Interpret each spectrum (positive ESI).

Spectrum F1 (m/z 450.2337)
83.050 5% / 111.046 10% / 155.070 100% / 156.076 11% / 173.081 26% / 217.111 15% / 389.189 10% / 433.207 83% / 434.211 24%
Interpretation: [M+NH4]+ of C20H32O10, probably 1,4,7,14,17,20-hexaoxacyclohexacosane-8,13,21,26-tetrone, O=C1CCCCC(=O)OCCOCCOC(=O)CCCCC(=O)OCCOCCO1. RT 236 s.
Peak assignments: 83.050: C5H7O+; 155.070: C8H11O3+; 173.081: C8H13O4+; 217.111: C13H15NO2+•; 433.207: C20H33O10+ loss of NH3
Ranked candidates for C20H32O10 [M+NH4]+: 1,4,7,14,17,20-hexaoxacyclohexacosane-8,13,21,26-tetrone, O=C1CCCCC(=O)OCCOCCOC(=O)CCCCC(=O)OCCOCCO1 (73%); none of these (27%)

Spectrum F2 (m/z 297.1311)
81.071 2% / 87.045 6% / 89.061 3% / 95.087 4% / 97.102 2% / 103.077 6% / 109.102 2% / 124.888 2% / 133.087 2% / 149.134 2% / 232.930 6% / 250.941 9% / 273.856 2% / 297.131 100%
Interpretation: Tentative composition C13H22NaO6+. The call may need more than this one scan. RT 237 s.

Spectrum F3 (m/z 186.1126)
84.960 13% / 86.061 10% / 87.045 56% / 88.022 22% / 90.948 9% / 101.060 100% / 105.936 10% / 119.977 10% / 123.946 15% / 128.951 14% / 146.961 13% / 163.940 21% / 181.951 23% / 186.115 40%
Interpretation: Tentative composition C9H16NO3+. RT 238 s.
Peak assignments: 86.061: C4H8NO+; 87.045: C4H7O2+ loss of C5H9NO; 101.060: C5H9O2+ loss of C4H7NO

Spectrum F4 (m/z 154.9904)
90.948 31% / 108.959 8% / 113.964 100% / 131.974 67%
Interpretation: Reads as inorganic or metal-containing ion. RT 238 s.

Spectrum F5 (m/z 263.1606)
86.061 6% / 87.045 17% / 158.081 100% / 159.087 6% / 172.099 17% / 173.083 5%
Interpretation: Tentative composition C11H23N2O5+. RT 239 s.
Peak assignments: 87.045: C4H7O2+; 158.081: C7H12NO3+; 172.099: C11H12N2+•
Ranked candidates: NCCOCCOCCNC(=O)CCCC(=O)O as [M+H]+ (6%); 2-(butanoylamino)-5-ethoxy-5-oxopentanoic acid, CCCC(=O)NC(CCC(=O)OCC)C(=O)O as [M+NH4]+ (6%); none of these (88%)

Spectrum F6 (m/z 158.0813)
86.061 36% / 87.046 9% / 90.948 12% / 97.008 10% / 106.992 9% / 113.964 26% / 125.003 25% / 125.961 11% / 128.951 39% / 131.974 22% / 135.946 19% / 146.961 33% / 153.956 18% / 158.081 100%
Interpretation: Tentative composition C7H12NO3+. Another ion of the same compound would help confirm this. Much of the strong signal is not assigned to this ion. RT 239 s.

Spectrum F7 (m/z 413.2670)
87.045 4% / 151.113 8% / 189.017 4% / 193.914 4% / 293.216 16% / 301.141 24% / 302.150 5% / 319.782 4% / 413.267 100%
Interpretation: Ion formula C24H38NaO4+; adduct and structure open. RT 239 s.

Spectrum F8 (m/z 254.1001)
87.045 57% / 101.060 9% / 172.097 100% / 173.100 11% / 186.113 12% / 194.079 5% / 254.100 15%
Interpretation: [M+Na]+ of C10H17NO5; best candidate, uncertain: 2-[acetyl(2-acetyloxyethyl)amino]ethyl acetate, CC(=O)OCCN(CCOC(C)=O)C(C)=O. RT 240 s.
Peak assignments: 87.045: C4H7O2+; 101.060: C5H9O2+; 172.097: C8H14NO3+ loss of C2H3NaO2; 186.113: C9H16NO3+ loss of CHNaO2; 194.079: C8H13NNaO3+ loss of C2H4O2; 254.100: C10H17NNaO5+ precursor
Ranked candidates for C10H17NO5 [M+Na]+: 2-[acetyl(2-acetyloxyethyl)amino]ethyl acetate, CC(=O)OCCN(CCOC(C)=O)C(C)=O (65%); none of these (35%)

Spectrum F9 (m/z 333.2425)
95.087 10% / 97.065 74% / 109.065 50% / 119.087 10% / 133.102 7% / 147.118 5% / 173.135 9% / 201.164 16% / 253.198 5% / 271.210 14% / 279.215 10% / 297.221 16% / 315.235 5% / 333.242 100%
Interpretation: Ion formula C21H33O3+; adduct and structure open. This scan alone may not settle the call. RT 240 s.
Peak assignments: 97.065: C6H9O+; 109.065: C7H9O+; 133.102: C10H13+; 147.118: C11H15+; 201.164: C15H21+; 297.221: C21H29O+ loss of 2 H2O; 333.242: C21H33O3+ precursor
Ranked candidates for C21H32O3 [M+H]+: CC(O)C1(O)CCC2C3CCC4=CC(=O)CCC4(C)C3CCC21C (19%); CC(O)C1CCC2C3CCC4=CC(=O)CCC4(C)C3C(O)CC12C (5%); CC(O)C1CCC2C3CC(O)C4=CC(=O)CCC4(C)C3CCC12C (4%); CC(O)C1CCC2C3CCC4=CC(=O)CCC4(C)C3CCC12CO (4%); 17,21-Dihydroxypregn-4-en-3-one, CC12CCC(=O)C=C1CCC1C2CCC2(C)C1CCC2(O)CCO (3%); none of these (65%)

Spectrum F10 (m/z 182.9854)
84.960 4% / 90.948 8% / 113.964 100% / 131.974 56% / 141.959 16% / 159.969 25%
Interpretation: Reads as inorganic or metal-containing ion. RT 241 s.

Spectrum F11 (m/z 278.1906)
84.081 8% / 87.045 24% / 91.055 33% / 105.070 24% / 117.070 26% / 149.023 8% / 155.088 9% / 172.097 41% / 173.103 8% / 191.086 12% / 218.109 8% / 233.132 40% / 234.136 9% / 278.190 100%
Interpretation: Ion formula C20H24N+; adduct and structure open. RT 241 s.
Peak assignments: 84.081: C5H10N+; 91.055: C7H7+; 105.070: C8H9+; 117.070: C9H9+; 191.086: C15H11+ loss of C5H13N; 218.109: C17H14+•; 233.132: C18H17+ loss of C2H7N; 278.190: C20H24N+ precursor

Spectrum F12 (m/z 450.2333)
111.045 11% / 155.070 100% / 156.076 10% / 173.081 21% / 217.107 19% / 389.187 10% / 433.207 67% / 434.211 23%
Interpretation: [M+NH4]+ of C20H32O10, probably 1,4,7,14,17,20-hexaoxacyclohexacosane-8,13,21,26-tetrone, O=C1CCCCC(=O)OCCOCCOC(=O)CCCCC(=O)OCCOCCO1. Likely class: Carboxylic acids and derivatives. RT 242 s.
Peak assignments: 111.045: C6H7O2+; 155.070: C8H11O3+; 173.081: C8H13O4+; 217.107: C10H17O5+; 433.207: C20H33O10+ loss of NH3
Ranked candidates for C20H32O10 [M+NH4]+: 1,4,7,14,17,20-hexaoxacyclohexacosane-8,13,21,26-tetrone, O=C1CCCCC(=O)OCCOCCOC(=O)CCCCC(=O)OCCOCCO1 (74%); none of these (26%)

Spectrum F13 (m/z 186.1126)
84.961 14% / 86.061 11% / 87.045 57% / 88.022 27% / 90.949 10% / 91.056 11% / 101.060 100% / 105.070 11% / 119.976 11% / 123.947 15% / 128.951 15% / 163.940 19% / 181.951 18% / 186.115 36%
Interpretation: Tentative composition C9H16NO3+. RT 244 s.
Peak assignments: 87.045: C4H7O2+ loss of C5H9NO; 101.060: C5H9O2+ loss of C4H7NO; 105.070: C8H9+ loss of CH7NO3; 186.115: C9H16NO3+ precursor

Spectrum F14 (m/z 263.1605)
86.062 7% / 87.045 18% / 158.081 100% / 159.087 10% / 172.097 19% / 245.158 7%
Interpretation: Tentative composition C11H23N2O5+. RT 244 s.
Peak assignments: 87.045: C4H7O2+; 158.081: C7H12NO3+; 172.097: C8H14NO3+ loss of C3H9NO2
Ranked candidates: NCCOCCOCCNC(=O)CCCC(=O)O as [M+H]+ (6%); 2-(butanoylamino)-5-ethoxy-5-oxopentanoic acid, CCCC(=O)NC(CCC(=O)OCC)C(=O)O as [M+NH4]+ (6%); none of these (88%)

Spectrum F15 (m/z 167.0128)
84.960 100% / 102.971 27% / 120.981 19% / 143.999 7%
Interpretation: Reads as inorganic or metal-containing ion. RT 245 s.

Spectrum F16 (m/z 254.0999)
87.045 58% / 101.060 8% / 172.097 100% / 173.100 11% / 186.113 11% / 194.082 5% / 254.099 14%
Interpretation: [M+Na]+ of C10H17NO5; best candidate, uncertain: 2-[acetyl(2-acetyloxyethyl)amino]ethyl acetate, CC(=O)OCCN(CCOC(C)=O)C(C)=O. RT 246 s.
Peak assignments: 87.045: C4H7O2+; 101.060: C5H9O2+; 172.097: C8H14NO3+ loss of C2H3NaO2; 186.113: C9H16NO3+ loss of CHNaO2; 194.082: C10H12NO3+ loss of H5NaO2; 254.099: C10H17NNaO5+ precursor
Ranked candidates for C10H17NO5 [M+Na]+: 2-[acetyl(2-acetyloxyethyl)amino]ethyl acetate, CC(=O)OCCN(CCOC(C)=O)C(C)=O (65%); none of these (35%)

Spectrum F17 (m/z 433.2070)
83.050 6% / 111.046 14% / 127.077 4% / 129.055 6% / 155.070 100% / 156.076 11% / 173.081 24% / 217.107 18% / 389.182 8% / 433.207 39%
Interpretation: [M+H]+ of C20H32O10; best candidate, uncertain: 1,4,7,14,17,20-hexaoxacyclohexacosane-8,13,21,26-tetrone, O=C1CCCCC(=O)OCCOCCOC(=O)CCCCC(=O)OCCOCCO1. Likely class: Carboxylic acids and derivatives. RT 246 s.
Peak assignments: 83.050: C5H7O+; 129.055: C6H9O3+; 155.070: C8H11O3+; 173.081: C8H13O4+; 217.107: C10H17O5+; 389.182: C18H29O9+ loss of C2H4O; 433.207: C20H33O10+ precursor
Ranked candidates for C20H32O10 [M+H]+: 1,4,7,14,17,20-hexaoxacyclohexacosane-8,13,21,26-tetrone, O=C1CCCCC(=O)OCCOCCOC(=O)CCCCC(=O)OCCOCCO1 (67%); none of these (33%)

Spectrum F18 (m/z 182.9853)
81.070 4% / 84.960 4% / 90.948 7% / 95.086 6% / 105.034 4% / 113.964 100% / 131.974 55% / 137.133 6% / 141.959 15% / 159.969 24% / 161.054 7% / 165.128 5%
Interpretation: Reads as inorganic or metal-containing ion. RT 246 s.

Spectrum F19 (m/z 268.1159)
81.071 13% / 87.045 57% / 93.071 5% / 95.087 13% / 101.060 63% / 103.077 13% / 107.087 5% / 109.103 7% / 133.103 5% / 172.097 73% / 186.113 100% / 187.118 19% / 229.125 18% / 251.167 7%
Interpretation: Tentative composition C11H19NNaO5+. Another ion of the same compound would help confirm this. RT 247 s.
Peak assignments: 87.045: C4H7O2+; 95.087: C7H11+; 101.060: C5H9O2+; 107.087: C8H11+; 172.097: C8H14NO3+ loss of C3H5NaO2; 186.113: C9H16NO3+ loss of C2H3NaO2

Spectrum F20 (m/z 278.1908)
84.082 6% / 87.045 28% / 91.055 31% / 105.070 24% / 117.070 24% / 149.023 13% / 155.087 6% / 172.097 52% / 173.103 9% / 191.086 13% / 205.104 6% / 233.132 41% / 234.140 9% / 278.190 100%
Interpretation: Ion formula C20H24N+; adduct and structure open. RT 247 s.

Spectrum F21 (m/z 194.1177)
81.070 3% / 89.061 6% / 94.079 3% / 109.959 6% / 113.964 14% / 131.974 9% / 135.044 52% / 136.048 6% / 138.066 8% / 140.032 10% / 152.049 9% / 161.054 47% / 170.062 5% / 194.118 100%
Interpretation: Ion formula C11H16NO2+; adduct and structure open. RT 247 s.

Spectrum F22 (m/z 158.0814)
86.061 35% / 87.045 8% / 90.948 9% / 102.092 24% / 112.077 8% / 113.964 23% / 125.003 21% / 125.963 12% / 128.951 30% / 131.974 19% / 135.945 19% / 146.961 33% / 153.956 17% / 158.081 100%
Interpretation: Tentative composition C7H12NO3+. Another ion of the same compound would help confirm this. RT 247 s.

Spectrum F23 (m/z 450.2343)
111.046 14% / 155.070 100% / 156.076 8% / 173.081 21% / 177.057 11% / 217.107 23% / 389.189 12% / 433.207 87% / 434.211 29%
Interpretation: [M+NH4]+ of C20H32O10, probably 1,4,7,14,17,20-hexaoxacyclohexacosane-8,13,21,26-tetrone, O=C1CCCCC(=O)OCCOCCOC(=O)CCCCC(=O)OCCOCCO1. RT 248 s.
Peak assignments: 155.070: C8H11O3+; 173.081: C8H13O4+; 177.057: C13H7N+•; 217.107: C10H17O5+; 433.207: C20H33O10+ loss of NH3
Ranked candidates for C20H32O10 [M+NH4]+: 1,4,7,14,17,20-hexaoxacyclohexacosane-8,13,21,26-tetrone, O=C1CCCCC(=O)OCCOCCOC(=O)CCCCC(=O)OCCOCCO1 (72%); none of these (28%)

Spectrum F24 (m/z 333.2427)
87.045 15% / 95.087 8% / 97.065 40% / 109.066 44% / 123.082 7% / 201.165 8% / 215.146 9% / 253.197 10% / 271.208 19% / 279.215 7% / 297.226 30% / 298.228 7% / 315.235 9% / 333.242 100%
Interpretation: Ion formula C21H33O3+; adduct and structure open. RT 248 s.

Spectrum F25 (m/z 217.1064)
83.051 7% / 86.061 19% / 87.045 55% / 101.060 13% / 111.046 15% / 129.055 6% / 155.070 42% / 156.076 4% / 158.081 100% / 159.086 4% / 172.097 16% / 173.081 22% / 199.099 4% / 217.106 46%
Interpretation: Tentative composition C9H14N4NaO+. The call may need more than this one scan. RT 249 s.

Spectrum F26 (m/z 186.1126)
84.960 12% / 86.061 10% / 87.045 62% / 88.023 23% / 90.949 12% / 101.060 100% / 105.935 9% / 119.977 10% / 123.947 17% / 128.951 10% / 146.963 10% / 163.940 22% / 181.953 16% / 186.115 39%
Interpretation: Tentative composition C9H16NO3+. RT 250 s.
Peak assignments: 86.061: C4H8NO+; 87.045: C4H7O2+ loss of C5H9NO; 101.060: C5H9O2+ loss of C4H7NO

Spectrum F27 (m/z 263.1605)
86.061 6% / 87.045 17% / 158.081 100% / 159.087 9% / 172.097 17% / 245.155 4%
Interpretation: Neutral losses: C3H9NO2 to 172.097. Tentative formulas, best first: C11H23N2O5+, score 0.37. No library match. RT 250 s.

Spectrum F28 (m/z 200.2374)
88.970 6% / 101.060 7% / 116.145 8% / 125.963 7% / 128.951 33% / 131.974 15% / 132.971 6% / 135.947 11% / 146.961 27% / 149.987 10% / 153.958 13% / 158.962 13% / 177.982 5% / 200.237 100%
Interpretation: Tentative composition C13H30N+. This scan alone may not settle the call. Much of the strong signal is not assigned to this ion. RT 251 s.

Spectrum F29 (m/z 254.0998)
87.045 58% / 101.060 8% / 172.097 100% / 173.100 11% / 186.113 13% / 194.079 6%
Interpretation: [M+Na]+ of C10H17NO5; best candidate, uncertain: 2-[acetyl(2-acetyloxyethyl)amino]ethyl acetate, CC(=O)OCCN(CCOC(C)=O)C(C)=O. Likely class: Carboxylic acids and derivatives. RT 252 s.
Peak assignments: 87.045: C4H7O2+; 101.060: C5H9O2+; 172.097: C8H14NO3+ loss of C2H3NaO2; 186.113: C9H16NO3+ loss of CHNaO2; 194.079: C8H13NNaO3+ loss of C2H4O2
Ranked candidates for C10H17NO5 [M+Na]+: 2-[acetyl(2-acetyloxyethyl)amino]ethyl acetate, CC(=O)OCCN(CCOC(C)=O)C(C)=O (64%); none of these (36%)

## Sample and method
Sample origin: Zea mays
Acquired on: Q-Exactive
Study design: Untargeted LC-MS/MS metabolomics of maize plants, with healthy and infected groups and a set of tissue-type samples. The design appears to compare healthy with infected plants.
Method: Q-Exactive LC-MS/MS
Project: 3D-Maize I
Keywords: Maize, Metabolomics, LC-MS/MS
MassIVE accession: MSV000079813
